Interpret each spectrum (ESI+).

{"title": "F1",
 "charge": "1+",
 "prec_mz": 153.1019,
 "msms": [[83.0490,6.6,"C5H7O+ (loss of C3H6N2)"],[93.0697,4.6,"C7H9+ (loss of CH4N2O)"],[110.0348,5.7],[110.0599,8.5,"C6H8NO+ (loss of C2H5N)"],[110.0837,12.5],[111.0915,4.0,"C6H11N2+ (loss of C2H2O)"],[134.0598,4.7],[136.0392,5.5],[136.0755,17.9,"C8H10NO+ (loss of NH3)"],[153.1018,100.0,"precursor"]]}
Interpretation: C8H13N2O+; most likely C8H12N2O as [M+H]+. No structure assigned. It comes off at 0.3 min.

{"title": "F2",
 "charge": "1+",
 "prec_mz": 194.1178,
 "msms": [[81.0697,34.0,"C6H9+"],[95.0853,4.2,"C7H11+ (loss of C4H5NO2)"],[105.0697,7.0,"C8H9+ (loss of C3H7NO2)"],[109.0646,38.0,"C7H9O+ (loss of C4H7NO)"],[123.0801,3.8],[133.0645,11.4,"C9H9O+ (loss of C2H7NO)"],[137.0595,100.0,"C8H9O2+ (loss of C3H7N)"],[151.0751,11.8,"C9H11O2+ (loss of C2H5N)"],[178.0858,10.7,"C10H12NO2+ (loss of CH4)"],[179.0698,6.3]]}
Interpretation: Tentative composition C11H16NO2+. It comes off at 0.3 min.

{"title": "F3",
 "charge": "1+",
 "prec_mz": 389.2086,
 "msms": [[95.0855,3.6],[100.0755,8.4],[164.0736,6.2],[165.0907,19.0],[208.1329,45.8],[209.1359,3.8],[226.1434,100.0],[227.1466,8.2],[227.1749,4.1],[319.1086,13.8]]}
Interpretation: Fragments with one fitting formula: 100.0755 C5H10NO+. Candidate ion formulas, none certain: C18H33N2O5S+, score 0.09. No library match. It comes off at 0.3 min.

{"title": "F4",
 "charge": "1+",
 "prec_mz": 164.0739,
 "msms": [[72.0443,3.2],[100.0755,100.0,"C5H10NO+ (loss of CH4OS)"],[101.0788,3.6],[105.0697,2.8],[122.0962,2.4],[123.0438,2.8],[123.0549,6.2],[124.0391,18.1],[147.0439,3.5],[164.0716,4.9]]}
Interpretation: Tentative composition C6H14NO2S+. It comes off at 0.3 min.

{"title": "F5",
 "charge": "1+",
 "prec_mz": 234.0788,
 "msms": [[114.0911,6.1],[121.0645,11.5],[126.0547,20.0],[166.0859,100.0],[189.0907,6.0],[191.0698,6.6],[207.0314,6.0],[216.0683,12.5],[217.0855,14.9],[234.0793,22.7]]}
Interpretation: Mass differences fit H2O to 216.0683. Candidate ion formulas, none certain: C9H16NO4S+, score 0.88. Top candidate: [M+H]+ of C9H15NO4S. Under C9H16NO4S+: peaks explained: 216.0683 C9H14NO3S+, 166.0859 C9H12NO2+, 126.0547 C6H8NO2+, 121.0645 C8H9O+, 114.0911 C6H12NO+. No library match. It comes off at 0.4 min.

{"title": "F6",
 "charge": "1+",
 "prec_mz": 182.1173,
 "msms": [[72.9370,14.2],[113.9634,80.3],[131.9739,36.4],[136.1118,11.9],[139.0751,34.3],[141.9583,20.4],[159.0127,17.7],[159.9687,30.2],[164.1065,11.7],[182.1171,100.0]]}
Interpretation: C10H16NO2+; most likely C10H15NO2 as [M+H]+. No structure assigned. Much of the strong signal is not assigned to this ion. It comes off at 0.5 min.

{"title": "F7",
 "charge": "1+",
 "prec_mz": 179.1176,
 "msms": [[105.0697,3.7,"C8H9+ (loss of C2H6N2O)"],[119.0490,5.3,"C8H7O+ (loss of C2H8N2)"],[120.0443,8.3,"C7H6NO+ (loss of C3H9N)"],[121.0646,5.2,"C8H9O+ (loss of C2H6N2)"],[133.0646,5.4,"C9H9O+ (loss of CH6N2)"],[137.1069,5.9,"C8H13N2+ (loss of C2H2O)"],[138.0547,3.4],[138.0912,7.0,"C8H12NO+ (loss of C2H3N)"],[161.0594,6.3],[179.1175,100.0,"precursor"]]}
Interpretation: Tentative composition C10H15N2O+. It comes off at 0.5 min.

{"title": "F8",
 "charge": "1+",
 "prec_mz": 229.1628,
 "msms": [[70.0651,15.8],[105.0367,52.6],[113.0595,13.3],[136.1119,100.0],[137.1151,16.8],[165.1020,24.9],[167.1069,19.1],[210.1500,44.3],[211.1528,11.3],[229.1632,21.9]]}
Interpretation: No confident formula. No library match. It comes off at 0.5 min.

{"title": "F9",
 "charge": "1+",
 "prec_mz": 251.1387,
 "msms": [[86.0599,75.0,"C4H8NO+"],[96.0442,24.5,"C5H6NO+"],[97.0647,12.5,"C6H9O+"],[114.0912,42.0,"C6H12NO+"],[136.0435,17.3],[136.0616,100.0],[137.0661,11.9],[156.1017,21.7,"C8H14NO2+ (loss of C5H5NO)"],[187.0840,27.8],[251.1358,45.8,"precursor"]]}
Interpretation: C13H19N2O3+; most likely C13H18N2O3 as [M+H]+. No structure assigned. This scan alone may not settle the call. It comes off at 0.5 min.

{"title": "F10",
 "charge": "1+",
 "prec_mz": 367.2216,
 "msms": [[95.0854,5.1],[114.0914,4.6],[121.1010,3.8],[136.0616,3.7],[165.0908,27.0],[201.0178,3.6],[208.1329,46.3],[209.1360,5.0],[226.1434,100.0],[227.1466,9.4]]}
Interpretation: Fragments with one fitting formula: 165.0908 C10H13O2+, 95.0854 C7H11+. Candidate ion formulas, none certain: C19H31N2O5+, score 0.36. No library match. It comes off at 0.5 min.

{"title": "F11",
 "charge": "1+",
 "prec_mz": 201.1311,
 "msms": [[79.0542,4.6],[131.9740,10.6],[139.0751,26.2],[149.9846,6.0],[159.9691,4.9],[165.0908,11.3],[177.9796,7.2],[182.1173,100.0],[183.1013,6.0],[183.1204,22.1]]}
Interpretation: No confident formula. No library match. It comes off at 0.5 min.

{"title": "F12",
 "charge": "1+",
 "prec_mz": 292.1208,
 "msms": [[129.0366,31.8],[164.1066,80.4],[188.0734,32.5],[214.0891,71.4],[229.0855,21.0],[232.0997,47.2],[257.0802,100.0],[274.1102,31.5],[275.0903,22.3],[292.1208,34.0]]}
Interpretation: Mass differences fit H2O to 274.1102, C2H4O2 to 232.0997. Fragments with one fitting formula: 164.1066 C10H14NO+. No confident formula. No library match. It comes off at 0.5 min.

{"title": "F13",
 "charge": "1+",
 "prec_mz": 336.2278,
 "msms": [[136.0755,35.2,"C8H10NO+"],[140.1065,3.5],[154.0859,39.5,"C8H12NO2+"],[183.1489,44.8,"C10H19N2O+"],[209.1645,58.1,"C12H21N2O+"],[210.1678,4.4],[225.1591,5.1,"C12H21N2O2+"],[318.2168,100.0,"C18H28N3O2+ (loss of H2O)"],[319.2199,12.0],[336.2275,25.4,"precursor"]]}
Interpretation: Tentative composition C18H30N3O3+. It comes off at 0.6 min.

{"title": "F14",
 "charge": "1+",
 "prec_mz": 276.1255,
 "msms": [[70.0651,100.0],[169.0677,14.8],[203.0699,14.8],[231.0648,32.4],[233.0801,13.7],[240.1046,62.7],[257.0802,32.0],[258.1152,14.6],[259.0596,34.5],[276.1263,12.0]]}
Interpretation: Mass differences fit H2O to 258.1152, 2 H2O to 240.1046. Fragments with one fitting formula: 70.0651 C4H8N+. Commonly read as 70.0651 (proline immonium), though other structures fit. No confident formula. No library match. It comes off at 0.6 min.

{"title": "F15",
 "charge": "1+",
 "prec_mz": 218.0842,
 "msms": [[112.0755,15.4,"C6H10NO+"],[127.0574,11.1,"C7H11S+ (loss of C2H5NO3)"],[129.0366,56.8,"C6H9OS+ (loss of C3H7NO2)"],[154.0684,11.7,"C8H12NS+ (loss of CH2O2 + H2O)"],[155.0521,10.2,"C8H11OS+ (loss of CH5NO2)"],[172.0786,55.4,"C8H14NOS+ (loss of CH2O2)"],[176.9715,40.7],[194.9826,21.5],[200.0736,100.0,"C9H14NO2S+ (loss of H2O)"],[218.0838,66.4,"precursor"]]}
Interpretation: C9H16NO3S+; most likely C9H15NO3S as [M+H]+. No structure assigned. It comes off at 0.7 min.

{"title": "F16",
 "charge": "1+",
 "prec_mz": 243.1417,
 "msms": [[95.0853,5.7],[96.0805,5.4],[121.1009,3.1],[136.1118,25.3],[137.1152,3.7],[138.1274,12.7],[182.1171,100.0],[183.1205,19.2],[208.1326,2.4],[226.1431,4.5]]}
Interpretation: Fragments with one fitting formula: 95.0853 C7H11+. No confident formula. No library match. It comes off at 0.7 min.

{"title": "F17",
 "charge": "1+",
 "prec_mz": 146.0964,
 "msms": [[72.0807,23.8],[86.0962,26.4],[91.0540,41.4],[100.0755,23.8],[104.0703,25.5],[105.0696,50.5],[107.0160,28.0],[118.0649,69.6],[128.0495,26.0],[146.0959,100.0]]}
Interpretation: Tentative composition C10H12N+. It comes off at 0.7 min.

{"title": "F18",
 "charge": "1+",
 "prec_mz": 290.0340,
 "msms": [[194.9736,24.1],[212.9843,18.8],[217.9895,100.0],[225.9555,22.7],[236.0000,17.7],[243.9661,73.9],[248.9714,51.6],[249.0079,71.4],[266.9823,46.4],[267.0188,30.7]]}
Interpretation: No confident formula. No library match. It comes off at 0.7 min.

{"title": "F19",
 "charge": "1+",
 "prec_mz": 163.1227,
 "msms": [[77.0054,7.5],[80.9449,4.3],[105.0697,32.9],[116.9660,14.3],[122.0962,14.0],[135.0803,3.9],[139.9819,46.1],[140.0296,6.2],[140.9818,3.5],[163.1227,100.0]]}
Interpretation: The ion is C10H15N2+. Another ion of the same compound would help confirm this. It comes off at 0.8 min.

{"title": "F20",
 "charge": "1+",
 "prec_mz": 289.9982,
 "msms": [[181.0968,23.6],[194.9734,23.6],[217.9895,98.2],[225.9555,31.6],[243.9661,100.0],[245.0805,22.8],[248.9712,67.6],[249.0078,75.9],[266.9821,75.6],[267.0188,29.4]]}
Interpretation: No confident formula. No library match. It comes off at 0.8 min.

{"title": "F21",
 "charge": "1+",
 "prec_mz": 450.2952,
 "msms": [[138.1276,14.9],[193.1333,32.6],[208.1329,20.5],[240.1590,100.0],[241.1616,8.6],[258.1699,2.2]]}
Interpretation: Candidate ion formulas, none certain: C24H40N3O5+, score 0.83. Top candidate: [M+H]+ of C24H39N3O5. Under C24H40N3O5+: peaks explained: 240.1590 C13H22NO3+, 208.1329 C12H18NO2+, 193.1333 C11H17N2O+, 138.1276 C9H16N+. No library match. It comes off at 0.8 min.

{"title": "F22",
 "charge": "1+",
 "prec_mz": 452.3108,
 "msms": [[138.1273,9.3,"C9H16N+"],[167.1064,2.6],[193.1332,28.0,"C11H17N2O+"],[194.1372,2.1],[210.1485,26.2,"C12H20NO2+"],[211.1514,2.4],[226.1435,2.6],[242.1745,100.0,"C13H24NO3+"],[243.1781,8.5],[260.1846,8.3,"C13H26NO4+"]]}
Interpretation: Tentative composition C24H42N3O5+. It comes off at 1.0 min.

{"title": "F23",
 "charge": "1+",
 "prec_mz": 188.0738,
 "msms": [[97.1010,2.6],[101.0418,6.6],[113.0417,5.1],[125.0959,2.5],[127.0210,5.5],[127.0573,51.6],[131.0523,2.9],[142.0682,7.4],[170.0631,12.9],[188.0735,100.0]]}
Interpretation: Mass differences fit H2O to 170.0631, CH2O2 to 142.0682. Candidate ion formulas, none certain: C8H14NO2S+, score 0.83. Under C8H14NO2S+: assigned ions: 170.0631 C8H12NOS+, 142.0682 C7H12NS+, 131.0523 C6H11OS+, 127.0573 C7H11S+, 127.0210 C6H7OS+, 125.0959 C8H13O+, 113.0417 C6H9S+, 101.0418 C5H9S+, 97.1010 C7H13+. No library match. It comes off at 1.1 min.

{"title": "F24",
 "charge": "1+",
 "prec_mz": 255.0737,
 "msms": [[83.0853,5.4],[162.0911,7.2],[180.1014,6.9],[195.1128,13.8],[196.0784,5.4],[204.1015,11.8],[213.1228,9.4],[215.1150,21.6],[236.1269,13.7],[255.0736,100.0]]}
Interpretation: No confident formula. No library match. It comes off at 1.1 min.

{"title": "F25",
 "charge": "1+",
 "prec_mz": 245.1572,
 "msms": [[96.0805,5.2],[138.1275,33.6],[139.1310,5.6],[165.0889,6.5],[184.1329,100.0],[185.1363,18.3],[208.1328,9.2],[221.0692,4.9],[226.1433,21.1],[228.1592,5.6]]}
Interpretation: No confident formula. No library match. It comes off at 1.1 min.

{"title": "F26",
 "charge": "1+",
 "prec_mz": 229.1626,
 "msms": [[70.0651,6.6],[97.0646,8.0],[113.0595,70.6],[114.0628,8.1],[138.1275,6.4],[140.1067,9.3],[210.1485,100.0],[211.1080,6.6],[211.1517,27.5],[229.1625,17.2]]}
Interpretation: The ion is C12H22NO3+. What was isolated is the M+1 isotope of that ion. It comes off at 1.1 min.

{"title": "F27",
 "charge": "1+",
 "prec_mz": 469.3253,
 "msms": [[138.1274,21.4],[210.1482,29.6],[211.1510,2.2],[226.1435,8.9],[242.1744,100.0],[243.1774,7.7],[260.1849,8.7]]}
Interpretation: Fragments with one fitting formula: 138.1274 C9H16N+. Candidate ion formulas, none certain: C25H45N2O6+, score 0.42. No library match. It comes off at 1.1 min.

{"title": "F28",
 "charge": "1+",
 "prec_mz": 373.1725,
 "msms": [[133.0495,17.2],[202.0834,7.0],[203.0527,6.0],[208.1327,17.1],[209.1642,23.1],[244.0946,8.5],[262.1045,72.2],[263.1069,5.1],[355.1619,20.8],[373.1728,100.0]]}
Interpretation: Mass differences fit H2O to 355.1619. Fragments with one fitting formula: 133.0495 C5H9O4+. Candidate ion formulas, none certain: C18H26N2NaO5+, score 0.18. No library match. It comes off at 1.2 min.

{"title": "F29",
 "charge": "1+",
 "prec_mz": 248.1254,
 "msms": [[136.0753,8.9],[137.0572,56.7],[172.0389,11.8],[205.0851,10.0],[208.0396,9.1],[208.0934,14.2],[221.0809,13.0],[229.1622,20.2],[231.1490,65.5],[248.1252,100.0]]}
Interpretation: Tentative composition C12H19NNaO3+. Another ion of the same compound would help confirm this. It comes off at 1.2 min.

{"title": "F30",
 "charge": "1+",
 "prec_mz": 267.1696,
 "msms": [[114.0911,26.6,"C6H12NO+"],[136.0616,30.4],[156.1017,21.2,"C8H14NO2+"],[161.1070,38.9,"C10H13N2+"],[203.1179,39.5,"C12H15N2O+ (loss of C2H8O2)"],[203.1539,90.9,"C13H19N2+ (loss of CH2O2 + H2O)"],[205.0806,67.7],[235.1435,19.2,"C13H19N2O2+ (loss of CH4O)"],[244.8853,17.0],[267.1703,100.0,"precursor"]]}
Interpretation: Tentative composition C14H23N2O3+. It comes off at 1.2 min.

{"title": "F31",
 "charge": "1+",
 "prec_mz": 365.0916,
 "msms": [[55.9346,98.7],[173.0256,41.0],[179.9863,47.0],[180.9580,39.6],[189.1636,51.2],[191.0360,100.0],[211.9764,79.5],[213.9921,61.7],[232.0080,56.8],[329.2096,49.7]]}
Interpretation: Reads as iron adduct ion (FeC16H23NO5+). It comes off at 1.4 min.

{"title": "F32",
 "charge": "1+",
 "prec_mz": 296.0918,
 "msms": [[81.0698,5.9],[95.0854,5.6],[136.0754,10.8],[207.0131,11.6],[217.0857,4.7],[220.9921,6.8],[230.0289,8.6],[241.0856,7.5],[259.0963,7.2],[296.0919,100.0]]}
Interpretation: Fragments with one fitting formula: 95.0854 C7H11+, 81.0698 C6H9+. No confident formula. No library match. It comes off at 1.5 min.

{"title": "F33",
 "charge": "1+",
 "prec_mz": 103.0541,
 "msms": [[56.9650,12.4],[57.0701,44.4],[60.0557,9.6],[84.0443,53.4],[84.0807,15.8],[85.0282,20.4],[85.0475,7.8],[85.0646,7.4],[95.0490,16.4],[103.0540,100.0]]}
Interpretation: No confident formula. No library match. It comes off at 1.6 min.

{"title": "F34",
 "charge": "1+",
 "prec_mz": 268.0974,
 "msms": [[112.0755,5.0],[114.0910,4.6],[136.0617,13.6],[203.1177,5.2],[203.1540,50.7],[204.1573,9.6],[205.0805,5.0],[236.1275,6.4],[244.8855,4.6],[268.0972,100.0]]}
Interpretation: Fragments with one fitting formula: 136.0617 C5H6N5+, 114.0910 C6H12NO+, 112.0755 C6H10NO+. Commonly read as 136.0617 (protonated adenine), though other structures fit. No confident formula. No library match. It comes off at 1.6 min.

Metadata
Sample origin: Alternaria
Instrument: Q Exactive
Study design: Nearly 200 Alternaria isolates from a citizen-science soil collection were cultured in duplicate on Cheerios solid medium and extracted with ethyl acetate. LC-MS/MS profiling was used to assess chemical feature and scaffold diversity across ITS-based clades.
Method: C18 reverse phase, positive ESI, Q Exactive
Material: fungal culture extract
Time: 3 weeks
Extract: ethyl acetate
Project: Chemical and Genetic Fungal Diversity
Tags: LCMS, ALTERNARIA
